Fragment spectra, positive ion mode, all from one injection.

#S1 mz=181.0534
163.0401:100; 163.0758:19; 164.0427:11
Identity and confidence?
Probably not a sample metabolite as such: calcium adduct ion, CaC6H11N3O+. Retention 3.3 min.

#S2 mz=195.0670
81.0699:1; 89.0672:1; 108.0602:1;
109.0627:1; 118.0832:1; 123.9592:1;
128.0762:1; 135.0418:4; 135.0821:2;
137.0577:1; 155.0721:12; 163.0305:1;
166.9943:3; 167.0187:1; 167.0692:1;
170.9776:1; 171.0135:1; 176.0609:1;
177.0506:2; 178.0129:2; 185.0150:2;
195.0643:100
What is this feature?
Tentative composition C10H11O4+. Retention 3.3 min.

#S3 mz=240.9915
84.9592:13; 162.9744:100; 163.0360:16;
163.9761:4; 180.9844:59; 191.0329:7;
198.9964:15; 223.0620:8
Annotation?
Reads as inorganic or metal-containing ion. Retention 3.5 min.

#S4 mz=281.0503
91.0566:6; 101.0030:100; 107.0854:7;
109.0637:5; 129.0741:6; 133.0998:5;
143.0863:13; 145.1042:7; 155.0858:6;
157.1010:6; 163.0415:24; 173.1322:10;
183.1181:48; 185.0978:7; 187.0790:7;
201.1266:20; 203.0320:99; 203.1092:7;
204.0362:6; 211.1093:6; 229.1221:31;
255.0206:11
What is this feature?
Probably not a sample metabolite as such: calcium adduct ion, CaC9H18O5Cl+. Retention 3.4 min.

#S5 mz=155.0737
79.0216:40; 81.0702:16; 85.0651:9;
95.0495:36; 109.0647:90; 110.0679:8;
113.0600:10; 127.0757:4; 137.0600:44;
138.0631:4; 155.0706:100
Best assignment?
C8H11O3+; most likely C8H10O3 as [M+H]+. No structure assigned. Retention 3.2 min.
Annotated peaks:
81.0702 C6H9+ (loss of C2H2O3)
85.0651 C5H9O+ (loss of C3H2O2)
95.0495 C6H7O+ (loss of C2H4O2)
109.0647 C7H9O+ (loss of CH2O2)
113.0600 C6H9O2+ (loss of C2H2O)
127.0757 C7H11O2+ (loss of CO)
137.0600 C8H9O2+ (loss of H2O)
155.0706 C8H11O3+ (precursor)

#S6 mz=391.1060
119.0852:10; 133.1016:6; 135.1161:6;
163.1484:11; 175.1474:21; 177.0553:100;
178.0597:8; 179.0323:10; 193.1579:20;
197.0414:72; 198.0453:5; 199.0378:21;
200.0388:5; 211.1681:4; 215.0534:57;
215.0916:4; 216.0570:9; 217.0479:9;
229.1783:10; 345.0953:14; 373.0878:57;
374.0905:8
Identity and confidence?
C17H20NaO9+; most likely C17H20O9 as [M+Na]+. No structure assigned. Class: Organooxygen compounds. Retention 3.8 min.
Chance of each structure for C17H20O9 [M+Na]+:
COc1ccc(C=CC(=O)OC2C(O)CC(O)(C(=O)O)CC2O)cc1O, p=0.21
Methyl chlorogenate, COC(=O)C1(O)CC(O)C(O)C(OC(=O)C=Cc2ccc(O)c(O)c2)C1, p=0.13
COc1ccc(C=CC(=O)OC2CC(O)(C(=O)O)CC(O)C2O)cc1O, p=0.11
none of these, p=0.55
Annotated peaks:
119.0852 C9H11+
133.1016 C10H13+
135.1161 C10H15+
177.0553 C10H9O3+
179.0323 C7H8NaO4+
197.0414 C7H10NaO5+
215.0534 C7H12NaO6+
215.0916 C10H15O5+
217.0479 C10H10NaO4+
345.0953 C16H18NaO7+ (loss of CH2O2)
373.0878 C17H18NaO8+ (loss of H2O)

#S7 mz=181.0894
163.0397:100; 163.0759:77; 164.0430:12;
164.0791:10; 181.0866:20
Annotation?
C10H13O3+; most likely C10H12O3 as [M+H]+. No structure assigned. Some main peaks are unassigned, so the spectrum may be mixed. Retention 3.3 min.

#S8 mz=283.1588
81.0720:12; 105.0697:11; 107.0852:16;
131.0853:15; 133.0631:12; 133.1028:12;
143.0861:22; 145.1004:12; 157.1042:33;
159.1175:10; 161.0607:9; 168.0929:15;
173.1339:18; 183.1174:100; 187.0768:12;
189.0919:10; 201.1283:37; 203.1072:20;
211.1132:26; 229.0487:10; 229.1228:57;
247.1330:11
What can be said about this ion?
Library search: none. Candidate ion formulas, none certain: C14H24N2O2P+ (score 0.16, explains 79%). By mass alone: 173.1339 C13H17+, 159.1175 C12H15+, 133.1028 C10H13+. Retention 3.4 min.

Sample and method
Acquired on: Maxis II HD Bruker q-TOF
Study design: A spectral library dataset of NIH natural products plate 15 acquired with different MS/MS precursor filtering (isolation) windows from 0.5 to 10 Da. The design tests how window width affects acquisition; blanks are included.
Method: filtering window 3 Da
Material: NIH natural products library plate 15
Title: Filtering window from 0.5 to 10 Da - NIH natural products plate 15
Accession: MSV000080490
